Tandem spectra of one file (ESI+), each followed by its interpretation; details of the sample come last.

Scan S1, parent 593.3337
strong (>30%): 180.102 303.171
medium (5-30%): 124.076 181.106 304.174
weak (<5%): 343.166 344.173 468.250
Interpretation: [M+H]+ of C33H44N4O6; best candidate, uncertain: Urobilinogen, CCC1=C(C)C(Cc2[nH]c(Cc3[nH]c(CC4NC(=O)C(C)=C4CC)c(C)c3CCC(=O)O)c(CCC(=O)O)c2C)NC1=O. (p = 0.65). RT = 261 s.
Chance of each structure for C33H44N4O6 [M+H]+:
  Urobilinogen, CCC1=C(C)C(Cc2[nH]c(Cc3[nH]c(CC4NC(=O)C(C)=C4CC)c(C)c3CCC(=O)O)c(CCC(=O)O)c2C)NC1=O (65%)
  CCC1=C(C)C(Cc2[nH]c(Cc3[nH]c(CC4NC(=O)C(CC)=C4C)c(C)c3CCC(=O)O)c(CCC(=O)O)c2C)NC1=O (6%)
  not listed (29%)
Fragment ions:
  124.076 C7H10NO+
  180.102 C10H14NO2+
  303.171 C17H23N2O3+

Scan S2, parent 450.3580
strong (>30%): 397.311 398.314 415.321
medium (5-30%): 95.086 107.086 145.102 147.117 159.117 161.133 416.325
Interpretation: Ion C27H48NO4+, likely [M+NH4]+ of C27H44O4; structure open. (p = 0.89). RT = 262 s.
Chance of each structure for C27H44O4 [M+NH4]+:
  3beta,7alpha-Dihydroxy-5-cholestenoate, CC(CCCC(C)C1CCC2C3C(O)C=C4CC(O)CCC4(C)C3CCC12C)C(=O)O (17%)
  CC(CCCC(C)C1CCC2C3=CCC4CC(O)CCC4(C)C3CC(O)C21C)C(=O)O (in silico) (3%)
  not listed (80%)
Fragment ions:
  95.086 C7H11+
  107.086 C8H11+
  145.102 C11H13+
  147.117 C11H15+
  159.117 C12H15+
  161.133 C12H17+
  397.311 C27H41O2+ (loss of 2 H2O + NH3)
  415.321 C27H43O3+ (loss of H2O + NH3)

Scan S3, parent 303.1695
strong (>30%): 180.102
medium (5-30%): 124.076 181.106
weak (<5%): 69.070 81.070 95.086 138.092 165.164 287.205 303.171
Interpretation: Tentative composition C17H23N2O3+. (p = 0.53). RT = 267 s.
Fragment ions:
  95.086 C7H11+
  124.076 C7H10NO+ (loss of C10H13NO2)
  180.102 C10H14NO2+ (loss of C7H9NO)
  303.171 C17H23N2O3+ (precursor)

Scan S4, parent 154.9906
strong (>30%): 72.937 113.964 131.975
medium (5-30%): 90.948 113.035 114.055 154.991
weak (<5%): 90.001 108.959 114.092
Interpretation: Reads as inorganic or metal-containing ion. (p = 0.80). RT = 269 s

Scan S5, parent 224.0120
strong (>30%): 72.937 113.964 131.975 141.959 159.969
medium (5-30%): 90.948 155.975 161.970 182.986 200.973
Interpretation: Reads as inorganic or metal-containing ion. (p = 0.80). RT = 268 s

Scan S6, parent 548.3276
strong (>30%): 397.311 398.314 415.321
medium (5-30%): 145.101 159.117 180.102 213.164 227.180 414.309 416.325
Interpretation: Ion C27H50NO8S+, likely [M+NH4]+ of C27H46O8S; structure open. RT = 257 s

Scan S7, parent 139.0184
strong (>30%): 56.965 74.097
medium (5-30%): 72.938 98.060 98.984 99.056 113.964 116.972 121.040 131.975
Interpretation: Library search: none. No formula scored well. RT = 262 s

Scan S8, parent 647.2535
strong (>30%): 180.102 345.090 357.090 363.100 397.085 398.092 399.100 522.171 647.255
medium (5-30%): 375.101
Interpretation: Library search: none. No formula scored well. RT = 268 s

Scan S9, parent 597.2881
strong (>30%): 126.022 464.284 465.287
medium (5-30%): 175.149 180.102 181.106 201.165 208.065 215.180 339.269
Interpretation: Composition C26H49N2O9S2+; not identified further. Likely class: Steroids and steroid derivatives. (p = 0.99). RT = 262 s.
Fragment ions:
  126.022 C2H8NO3S+
  175.149 C13H19+
  180.102 C10H14NO2+
  181.106 C11H17S+
  201.165 C15H21+
  208.065 C7H14NO4S+
  215.180 C16H23+
  339.269 C24H35O+

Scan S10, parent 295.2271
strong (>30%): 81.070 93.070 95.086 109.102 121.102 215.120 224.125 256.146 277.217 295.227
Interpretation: Composition C18H31O3+; not identified further. (p = 1.00). RT = 265 s.
Fragment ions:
  81.070 C6H9+
  93.070 C7H9+
  95.086 C7H11+
  109.102 C8H13+ (loss of C10H18O3)
  121.102 C9H13+ (loss of C9H18O3)
  277.217 C18H29O2+ (loss of H2O)
  295.227 C18H31O3+ (precursor)

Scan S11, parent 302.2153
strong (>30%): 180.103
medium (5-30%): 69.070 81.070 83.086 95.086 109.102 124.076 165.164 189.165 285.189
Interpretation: Tentative composition C16H32NO2S+. The call may need more than this one scan. (p = 0.60). RT = 265 s.
Chance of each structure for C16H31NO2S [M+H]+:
  2-dodecyl-1,3-thiazolidine-4-carboxylic acid, CCCCCCCCCCCCC1NC(C(=O)O)CS1 (24%)
  not listed (76%)
Fragment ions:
  69.070 C5H9+
  81.070 C6H9+
  83.086 C6H11+
  95.086 C7H11+
  109.102 C8H13+ (loss of C8H19NO2S)
  124.076 C7H10NO+ (loss of C9H22OS)
  165.164 C12H21+ (loss of C4H11NO2S)
  189.165 C14H21+ (loss of C2H11NO2S)
  285.189 C16H29O2S+ (loss of NH3)

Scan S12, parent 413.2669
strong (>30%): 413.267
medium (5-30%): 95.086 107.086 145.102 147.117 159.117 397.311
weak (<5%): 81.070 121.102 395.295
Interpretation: Composition C24H38NaO4+; not identified further. (p = 0.97). RT = 265 s.
Fragment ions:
  81.070 C6H9+
  95.086 C7H11+
  107.086 C8H11+
  121.102 C9H13+
  145.102 C11H13+
  147.117 C11H15+
  159.117 C12H15+
  413.267 C24H38NaO4+ (precursor)

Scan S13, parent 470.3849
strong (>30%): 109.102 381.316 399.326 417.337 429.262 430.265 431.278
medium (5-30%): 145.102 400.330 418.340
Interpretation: Ion C27H52NO5+, likely [M+NH4]+ of C27H48O5; structure open. (p = 0.99). RT = 260 s.
Chance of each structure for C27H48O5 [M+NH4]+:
  5beta-Bufol, CC(CCCC(C)(O)CO)C1CCC2C3C(O)CC4CC(O)CCC4(C)C3CC(O)C12C (7%)
  5b-Cholestane-3a,7a,12a,23R,25-pentol, CC(CC(O)CC(C)(C)O)C1CCC2C3C(O)CC4CC(O)CCC4(C)C3CC(O)C12C (5%)
  Latimerol, CC(CCCC(CO)CO)C1CCC2C3C(O)CC4CC(O)CCC4(C)C3CC(O)C12C (4%)
  5b-Cholestane-3a,7a,12a,24,25-pentol, CC(CCC(O)C(C)(C)O)C1CCC2C3C(O)CC4CC(O)CCC4(C)C3CC(O)C12C (3%)
  not listed (81%)
Fragment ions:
  109.102 C8H13+
  145.102 C11H13+
  381.316 C27H41O+ (loss of H11NO4)
  399.326 C27H43O2+ (loss of H9NO3)
  417.337 C27H45O3+ (loss of 2 H2O + NH3)

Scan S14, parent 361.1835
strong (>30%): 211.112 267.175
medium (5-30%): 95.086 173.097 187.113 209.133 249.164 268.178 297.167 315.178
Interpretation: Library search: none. Ranked ion formulas (unconfirmed): C21H27ClFN2+ (score 0.59, explains 69%); C21H29O3S+ (score 0.40, explains 86%). If right, neutral C21H26ClFN2, [M+H]+. If C21H27ClFN2+: assigned ions: 249.164 C19H21+, 209.133 C16H17+, 95.086 C7H11+. RT = 253 s

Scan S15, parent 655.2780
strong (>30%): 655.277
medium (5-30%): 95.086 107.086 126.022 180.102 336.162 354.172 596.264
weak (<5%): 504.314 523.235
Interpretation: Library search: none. No formula scored well. Precursor loses C5H8O4 to 523.235. Low-mass fragments fit 107.086 C8H11+, 95.086 C7H11+. RT = 258 s

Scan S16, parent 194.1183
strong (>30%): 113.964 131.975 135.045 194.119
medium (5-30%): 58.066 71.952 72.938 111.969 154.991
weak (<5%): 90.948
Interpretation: Tentative composition C11H16NO2+. A better scan would help confirm this. Some main peaks are unassigned, so the spectrum may be mixed. RT = 268 s

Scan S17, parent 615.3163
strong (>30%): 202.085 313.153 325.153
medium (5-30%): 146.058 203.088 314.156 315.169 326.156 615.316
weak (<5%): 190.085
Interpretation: Likely Urobilinogen, CCC1=C(C)C(Cc2[nH]c(Cc3[nH]c(CC4NC(=O)C(C)=C4CC)c(C)c3CCC(=O)O)c(CCC(=O)O)c2C)NC1=O (C33H44N4O6, [M+Na]+). (p = 0.73). RT = 264 s.
Chance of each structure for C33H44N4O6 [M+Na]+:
  Urobilinogen, CCC1=C(C)C(Cc2[nH]c(Cc3[nH]c(CC4NC(=O)C(C)=C4CC)c(C)c3CCC(=O)O)c(CCC(=O)O)c2C)NC1=O (73%)
  CCC1=C(C)C(Cc2[nH]c(Cc3[nH]c(CC4NC(=O)C(CC)=C4C)c(C)c3CCC(=O)O)c(CCC(=O)O)c2C)NC1=O (8%)
  not listed (19%)
Fragment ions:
  146.058 C7H9NNaO+
  190.085 C9H13NNaO2+
  202.085 C10H13NNaO2+
  315.169 C16H24N2NaO3+
  615.316 C33H44N4NaO6+ (precursor)

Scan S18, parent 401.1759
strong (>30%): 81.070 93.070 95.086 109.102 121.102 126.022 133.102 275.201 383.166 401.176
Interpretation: Ion C21H30NaO4S+, likely [M+Na]+ of C21H30O4S; structure open. This ion alone may not settle the call. (p = 0.80). RT = 255 s.
Fragment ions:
  81.070 C6H9+
  93.070 C7H9+
  95.086 C7H11+
  109.102 C8H13+
  121.102 C9H13+
  133.102 C10H13+
  275.201 C18H27O2+ (loss of C3H3NaO2S)
  383.166 C21H28NaO3S+ (loss of H2O)
  401.176 C21H30NaO4S+ (precursor)

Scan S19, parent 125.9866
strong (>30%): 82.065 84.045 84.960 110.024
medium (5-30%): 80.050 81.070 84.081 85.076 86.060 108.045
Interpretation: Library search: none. No formula scored well. RT = 252 s

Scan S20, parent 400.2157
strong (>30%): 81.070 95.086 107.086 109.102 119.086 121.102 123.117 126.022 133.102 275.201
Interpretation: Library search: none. Ranked ion formulas (unconfirmed): C20H34NO5S+ (score 0.88, explains 100%). If C20H34NO5S+: assigned ions: 275.201 C18H27O2+, 133.102 C10H13+, 126.022 C2H8NO3S+, 123.117 C9H15+, 121.102 C9H13+, 119.086 C9H11+, 109.102 C8H13+, 107.086 C8H11+, 95.086 C7H11+, 81.070 C6H9+. RT = 258 s

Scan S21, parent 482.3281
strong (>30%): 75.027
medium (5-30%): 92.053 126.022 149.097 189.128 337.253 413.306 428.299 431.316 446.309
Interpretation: Ion C27H48NO4S+, likely [M+H]+ of C27H47NO4S; structure open. Likely class: Steroids and steroid derivatives. (p = 0.71). RT = 260 s.
Chance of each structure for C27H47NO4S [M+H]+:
  CSCCNC(=O)CCC(C)C1CCC2C3C(O)C(O)C4CC(O)CCC4(C)C3CCC12C (41%)
  CSCCNC(=O)CCC(C)C1CCC2C3C(O)CC4CC(O)CCC4(C)C3CC(O)C12C (19%)
  not listed (40%)
Fragment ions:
  75.027 C3H7S+
  92.053 C3H10NS+
  126.022 C2H8NO3S+
  149.097 C10H13O+
  189.128 C13H17O+
  337.253 C24H33O+ (loss of C3H15NO3S)
  413.306 C27H41O3+ (loss of H7NOS)
  428.299 C27H42NOS+ (loss of 3 H2O)
  431.316 C27H43O4+ (loss of H5NS)
  446.309 C27H44NO2S+ (loss of 2 H2O)

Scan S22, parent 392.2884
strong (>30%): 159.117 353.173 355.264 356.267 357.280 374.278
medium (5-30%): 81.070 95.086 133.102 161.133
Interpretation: Ion C24H39O4+, likely [M+H]+ of C24H38O4; structure open. Likely class: Steroids and steroid derivatives. The selected precursor is its M+1 isotope peak. (p = 0.76). RT = 254 s

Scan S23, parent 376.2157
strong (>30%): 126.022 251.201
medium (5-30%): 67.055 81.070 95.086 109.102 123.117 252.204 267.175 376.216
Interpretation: Tentatively the lipid FA 16:2;O amide of taurine (C18H33NO5S, [M+H]+). (p = 0.63). RT = 252 s.
Fragment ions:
  67.055 C5H7+
  81.070 C6H9+
  95.086 C7H11+
  109.102 C8H13+
  123.117 C9H15+
  126.022 C2H8NO3S+
  251.201 C16H27O2+ (loss of C2H7NO3S)
  376.216 C18H34NO5S+ (precursor)

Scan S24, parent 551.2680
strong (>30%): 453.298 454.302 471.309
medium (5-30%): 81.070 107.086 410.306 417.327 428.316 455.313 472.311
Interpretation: Tentative composition C27H44NaO8S+. (p = 0.54). RT = 255 s.
Fragment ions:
  81.070 C6H9+
  107.086 C8H11+
  453.298 C27H42NaO4+ (loss of H2O4S)
  455.313 C27H44NaO4+ (loss of O4S)
  471.309 C27H44NaO5+ (loss of SO3)

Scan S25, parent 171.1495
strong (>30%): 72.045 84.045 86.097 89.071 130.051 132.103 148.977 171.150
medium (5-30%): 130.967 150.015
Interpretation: Ion C9H19N2O+, likely [M+H]+ of C9H18N2O; structure open. A better scan would help confirm this. (p = 0.85). RT = 264 s.
Fragment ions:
  72.045 C3H6NO+ (loss of C6H13N)
  84.045 C4H6NO+ (loss of C5H13N)
  86.097 C5H12N+ (loss of C4H7NO)
  89.071 C3H9N2O+ (loss of C6H10)
  171.150 C9H19N2O+ (precursor)

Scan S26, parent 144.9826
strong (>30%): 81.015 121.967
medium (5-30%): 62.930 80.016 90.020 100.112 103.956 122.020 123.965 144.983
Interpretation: Reads as inorganic or metal-containing ion. A better scan would help confirm this. (p = 0.78). RT = 267 s

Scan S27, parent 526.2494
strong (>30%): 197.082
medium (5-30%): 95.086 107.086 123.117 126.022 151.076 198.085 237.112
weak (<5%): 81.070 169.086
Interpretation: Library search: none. No formula scored well. Low-mass fragments fit 123.117 C9H15+, 107.086 C8H11+, 95.086 C7H11+. RT = 267 s

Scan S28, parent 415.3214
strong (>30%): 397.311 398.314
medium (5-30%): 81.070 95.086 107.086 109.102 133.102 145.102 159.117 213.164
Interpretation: [M+H-2H2O]+ of C27H46O5; probably trihydroxycholestanoic acid, CC(CCCC(C)C1CCC2C3C(O)CC4CC(O)CCC4(C)C3CC(O)C12C)C(=O)O or a near isomer. (p = 0.83). RT = 257 s.
Chance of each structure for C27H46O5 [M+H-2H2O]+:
  trihydroxycholestanoic acid, CC(CCCC(C)C1CCC2C3C(O)CC4CC(O)CCC4(C)C3CC(O)C12C)C(=O)O (21%)
  CC(CCCC(C)C1CC(O)C2C3C(O)CC4CC(O)CCC4(C)C3CCC12C)C(=O)O (6%)
  CCC1C(O)C2C(CC(O)C3(C)C(C(C)CC(C)C(=O)O)CCC23)C2(C)CCC(O)CC12 (4%)
  not listed (69%)
Fragment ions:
  81.070 C6H9+
  95.086 C7H11+
  107.086 C8H11+
  109.102 C8H13+
  133.102 C10H13+
  145.102 C11H13+
  159.117 C12H15+
  213.164 C16H21+
  397.311 C27H41O2+ (loss of H2O)

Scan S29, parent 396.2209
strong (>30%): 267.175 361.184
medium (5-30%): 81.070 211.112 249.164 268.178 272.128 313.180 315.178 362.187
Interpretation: Ion C21H34NO4S+, likely [M+NH4]+ of C21H30O4S; structure open. (p = 0.88). RT = 253 s.
Fragment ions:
  81.070 C6H9+
  211.112 C15H15O+ (loss of C6H19NO3S)
  249.164 C19H21+ (loss of C2H13NO4S)
  267.175 C19H23O+ (loss of C2H11NO3S)
  313.180 C20H25O3+ (loss of CH9NOS)
  315.178 C20H27OS+ (loss of CH7NO3)
  361.184 C21H29O3S+ (loss of H2O + NH3)

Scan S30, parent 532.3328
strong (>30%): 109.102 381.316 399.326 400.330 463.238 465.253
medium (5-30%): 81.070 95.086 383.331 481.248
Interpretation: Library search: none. No formula scored well. Low-mass fragments fit 109.102 C8H13+, 95.086 C7H11+, 81.070 C6H9+. RT = 255 s

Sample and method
Organism or sample type: Mus musculus
Mass spectrometer: Q Exactive
Sample: material: feces
Dataset: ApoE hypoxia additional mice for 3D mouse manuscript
Keywords: bile acids, murine
